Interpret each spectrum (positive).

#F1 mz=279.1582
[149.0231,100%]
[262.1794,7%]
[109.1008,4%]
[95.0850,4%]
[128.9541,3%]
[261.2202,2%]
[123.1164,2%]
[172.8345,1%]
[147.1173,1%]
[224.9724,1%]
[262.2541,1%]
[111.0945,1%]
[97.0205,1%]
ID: Ion C16H23O4+, likely [M+H]+ of C16H22O4; structure open. Class: Benzene and substituted derivatives. RT 822 s.
Candidates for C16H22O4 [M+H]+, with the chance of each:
Dibutyl phthalate, CCCCOC(=O)c1ccccc1C(=O)OCCCC: 30%
Diisobutyl phthalate, CC(C)COC(=O)c1ccccc1C(=O)OCC(C)C: 11%
MEHP, CCCCC(CC)COC(=O)c1ccccc1C(=O)O: 7%
Octyl hydrogen phthalate, CCCCCCCCOC(=O)c1ccccc1C(=O)O: 5%
not listed: 47%

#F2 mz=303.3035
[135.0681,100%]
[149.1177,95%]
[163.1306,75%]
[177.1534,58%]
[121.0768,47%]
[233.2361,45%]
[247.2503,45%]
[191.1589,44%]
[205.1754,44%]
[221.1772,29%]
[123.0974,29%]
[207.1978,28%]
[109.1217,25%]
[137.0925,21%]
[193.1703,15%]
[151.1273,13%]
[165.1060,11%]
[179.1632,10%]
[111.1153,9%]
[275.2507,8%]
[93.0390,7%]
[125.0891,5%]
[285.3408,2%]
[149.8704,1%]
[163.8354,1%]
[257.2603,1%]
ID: Ion formula C22H39+; adduct and structure open. This scan alone may not settle the call. Much of the strong signal is not assigned to this ion. RT 829 s.

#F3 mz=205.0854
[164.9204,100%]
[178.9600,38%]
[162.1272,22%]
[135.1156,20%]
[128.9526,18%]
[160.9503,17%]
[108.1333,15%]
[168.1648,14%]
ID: Likely inorganic or metal-containing ion. This scan alone may not settle the call. RT 835 s.

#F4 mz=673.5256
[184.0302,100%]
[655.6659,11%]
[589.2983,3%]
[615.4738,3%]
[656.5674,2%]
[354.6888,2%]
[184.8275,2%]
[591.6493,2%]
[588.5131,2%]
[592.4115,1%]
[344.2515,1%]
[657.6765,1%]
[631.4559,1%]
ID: Likely the lipid SM 32:2;O2 (C37H73N2O6P, [M+H]+). This scan alone may not settle the call. RT 839 s.

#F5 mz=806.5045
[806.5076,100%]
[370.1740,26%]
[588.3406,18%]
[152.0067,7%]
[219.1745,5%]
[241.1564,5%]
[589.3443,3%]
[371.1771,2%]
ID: Main product ions: 219.1745 C15H23O+, 152.0067 C3H3N3NaO3+. [M+Na]+ of C48H69N3O6; a weak lead is CC(C)Cc1cc(Cn2c(=O)n(Cc3cc(CC(C)C)c(O)c(C(C)(C)C)c3)c(=O)n(Cc3cc(CC(C)C)c(O)c(C(C)(C)C)c3)c2=O)cc(C(C)(C)C)c1O or something close to it. Class: Benzene and substituted derivatives. RT 847 s.
Candidates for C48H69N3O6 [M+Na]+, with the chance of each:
Irganox 3114, CC(C)(C)c1cc(Cn2c(=O)n(Cc3cc(C(C)(C)C)c(O)c(C(C)(C)C)c3)c(=O)n(Cc3cc(C(C)(C)C)c(O)c(C(C)(C)C)c3)c2=O)cc(C(C)(C)C)c1O: 30%
CC(C)Cc1cc(Cn2c(=O)n(Cc3cc(CC(C)C)c(O)c(C(C)(C)C)c3)c(=O)n(Cc3cc(CC(C)C)c(O)c(C(C)(C)C)c3)c2=O)cc(C(C)(C)C)c1O: 3%
not listed: 67%

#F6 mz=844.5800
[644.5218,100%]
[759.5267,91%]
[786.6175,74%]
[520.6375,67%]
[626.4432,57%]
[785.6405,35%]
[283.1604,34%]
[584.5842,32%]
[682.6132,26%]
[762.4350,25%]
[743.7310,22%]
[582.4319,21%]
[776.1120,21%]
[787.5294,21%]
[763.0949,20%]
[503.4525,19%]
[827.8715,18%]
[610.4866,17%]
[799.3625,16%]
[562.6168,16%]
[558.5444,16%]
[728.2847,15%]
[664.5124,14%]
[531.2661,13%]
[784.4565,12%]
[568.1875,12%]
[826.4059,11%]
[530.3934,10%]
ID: Tentative composition C49H83NO8P+. This scan alone may not settle the call. RT 849 s.

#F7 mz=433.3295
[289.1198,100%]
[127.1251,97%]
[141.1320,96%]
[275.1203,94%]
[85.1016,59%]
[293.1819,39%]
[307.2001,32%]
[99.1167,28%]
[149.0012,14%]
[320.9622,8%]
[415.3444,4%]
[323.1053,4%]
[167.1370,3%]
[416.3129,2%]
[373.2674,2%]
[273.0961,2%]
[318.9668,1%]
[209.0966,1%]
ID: Tentative composition C27H45O4+. This scan alone may not settle the call. Much of the strong signal is not assigned to this ion. RT 854 s.

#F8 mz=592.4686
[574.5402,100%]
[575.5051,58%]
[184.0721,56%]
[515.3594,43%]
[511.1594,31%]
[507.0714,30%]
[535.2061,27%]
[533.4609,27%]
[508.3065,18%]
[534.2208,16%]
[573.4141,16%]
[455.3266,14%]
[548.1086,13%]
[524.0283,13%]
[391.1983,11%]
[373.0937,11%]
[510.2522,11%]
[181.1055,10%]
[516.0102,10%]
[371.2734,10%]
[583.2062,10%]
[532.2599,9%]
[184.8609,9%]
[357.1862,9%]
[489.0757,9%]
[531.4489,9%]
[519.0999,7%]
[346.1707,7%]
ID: Ion formula C32H67NO6P+; adduct and structure open. This scan alone may not settle the call. Much of the strong signal is not assigned to this ion. RT 868 s.

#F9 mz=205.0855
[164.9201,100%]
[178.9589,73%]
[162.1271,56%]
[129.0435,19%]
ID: Likely inorganic or metal-containing ion. This scan alone may not settle the call. RT 870 s.

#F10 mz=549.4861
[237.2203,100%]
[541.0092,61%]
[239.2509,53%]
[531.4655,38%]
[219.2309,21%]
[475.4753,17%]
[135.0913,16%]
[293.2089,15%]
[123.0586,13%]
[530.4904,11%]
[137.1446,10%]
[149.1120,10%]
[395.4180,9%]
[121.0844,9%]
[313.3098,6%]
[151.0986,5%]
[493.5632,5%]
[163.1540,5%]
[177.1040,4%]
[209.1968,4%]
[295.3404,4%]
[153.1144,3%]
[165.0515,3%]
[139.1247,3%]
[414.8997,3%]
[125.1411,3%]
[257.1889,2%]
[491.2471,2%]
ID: Ion formula C35H65O4+; adduct and structure open. This scan alone may not settle the call. RT 879 s.

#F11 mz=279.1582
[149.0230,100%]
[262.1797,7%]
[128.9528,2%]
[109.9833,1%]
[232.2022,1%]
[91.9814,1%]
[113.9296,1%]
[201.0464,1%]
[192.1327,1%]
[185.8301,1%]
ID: Ion C16H23O4+, likely [M+H]+ of C16H22O4; structure open. Class: Benzene and substituted derivatives. This scan alone may not settle the call. RT 885 s.
Candidates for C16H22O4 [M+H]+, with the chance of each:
Dibutyl phthalate, CCCCOC(=O)c1ccccc1C(=O)OCCCC: 27%
Diisobutyl phthalate, CC(C)COC(=O)c1ccccc1C(=O)OCC(C)C: 7%
Octyl hydrogen phthalate, CCCCCCCCOC(=O)c1ccccc1C(=O)O: 5%
not listed: 61%

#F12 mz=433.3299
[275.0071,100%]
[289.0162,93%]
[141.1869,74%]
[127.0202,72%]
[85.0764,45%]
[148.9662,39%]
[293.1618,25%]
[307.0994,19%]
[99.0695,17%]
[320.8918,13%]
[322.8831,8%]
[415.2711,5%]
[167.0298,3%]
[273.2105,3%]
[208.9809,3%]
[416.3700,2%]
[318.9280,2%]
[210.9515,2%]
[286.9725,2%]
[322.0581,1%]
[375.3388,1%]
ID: Tentative composition C27H45O4+. This scan alone may not settle the call. Much of the strong signal is not assigned to this ion. RT 888 s.

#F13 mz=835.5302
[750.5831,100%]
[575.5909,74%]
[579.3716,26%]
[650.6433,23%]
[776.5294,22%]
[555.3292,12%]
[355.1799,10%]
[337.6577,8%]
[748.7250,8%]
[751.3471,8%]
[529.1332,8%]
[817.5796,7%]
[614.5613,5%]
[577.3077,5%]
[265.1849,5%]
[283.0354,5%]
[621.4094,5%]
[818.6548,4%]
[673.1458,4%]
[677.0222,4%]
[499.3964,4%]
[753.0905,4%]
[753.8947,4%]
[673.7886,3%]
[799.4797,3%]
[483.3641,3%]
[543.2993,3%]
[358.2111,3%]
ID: Tentative composition C43H80O13P+. This scan alone may not settle the call. Much of the strong signal is not assigned to this ion. RT 912 s.

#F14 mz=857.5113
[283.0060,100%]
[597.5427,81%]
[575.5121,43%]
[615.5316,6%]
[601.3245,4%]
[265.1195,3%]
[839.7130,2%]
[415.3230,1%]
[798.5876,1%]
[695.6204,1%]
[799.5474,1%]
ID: Ion C43H79NaO13P+, likely [M+Na]+ of C43H79O13P; structure open. This scan alone may not settle the call. RT 917 s.

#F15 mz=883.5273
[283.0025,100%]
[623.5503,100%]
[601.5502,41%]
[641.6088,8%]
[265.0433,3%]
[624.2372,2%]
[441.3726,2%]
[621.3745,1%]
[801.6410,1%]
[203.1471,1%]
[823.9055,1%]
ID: Likely the lipid PI 38:6 (C47H79O13P, [M+H]+). This scan alone may not settle the call. RT 926 s.

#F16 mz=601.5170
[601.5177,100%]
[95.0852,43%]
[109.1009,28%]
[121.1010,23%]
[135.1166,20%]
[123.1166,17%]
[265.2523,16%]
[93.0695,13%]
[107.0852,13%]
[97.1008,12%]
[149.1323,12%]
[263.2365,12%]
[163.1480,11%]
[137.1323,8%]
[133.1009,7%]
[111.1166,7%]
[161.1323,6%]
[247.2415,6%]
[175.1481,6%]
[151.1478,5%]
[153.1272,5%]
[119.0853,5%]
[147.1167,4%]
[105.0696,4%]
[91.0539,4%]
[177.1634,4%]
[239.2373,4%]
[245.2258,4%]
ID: Assigned ions: 121.1010 C9H13+, 109.1009 C8H13+, 95.0852 C7H11+. Ion C39H69O4+, likely [M+H-H2O]+ of C39H70O5; structure open. RT 929 s.

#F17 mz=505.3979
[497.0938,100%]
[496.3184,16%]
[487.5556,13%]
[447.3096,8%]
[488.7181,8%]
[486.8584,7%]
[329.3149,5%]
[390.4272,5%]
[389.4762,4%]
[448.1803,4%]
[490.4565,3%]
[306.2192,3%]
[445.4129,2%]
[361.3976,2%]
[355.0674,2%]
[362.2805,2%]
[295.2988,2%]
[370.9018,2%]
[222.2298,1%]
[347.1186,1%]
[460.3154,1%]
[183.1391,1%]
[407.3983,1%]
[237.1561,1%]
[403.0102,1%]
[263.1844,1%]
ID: Tentative composition C30H53N2O4+. This scan alone may not settle the call. Much of the strong signal is not assigned to this ion. RT 932 s.

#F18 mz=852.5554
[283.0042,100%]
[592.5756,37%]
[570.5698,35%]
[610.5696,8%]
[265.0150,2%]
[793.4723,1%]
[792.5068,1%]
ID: Tentative composition C43H83NO13P+. Another ion of the same compound would help confirm this. RT 936 s.

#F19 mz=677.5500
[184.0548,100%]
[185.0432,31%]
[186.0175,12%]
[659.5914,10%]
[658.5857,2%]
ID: Likely inorganic or metal-containing ion. This scan alone may not settle the call. RT 950 s.

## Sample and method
Organism: Homo sapiens
MS platform: LTQ Velos ETD
This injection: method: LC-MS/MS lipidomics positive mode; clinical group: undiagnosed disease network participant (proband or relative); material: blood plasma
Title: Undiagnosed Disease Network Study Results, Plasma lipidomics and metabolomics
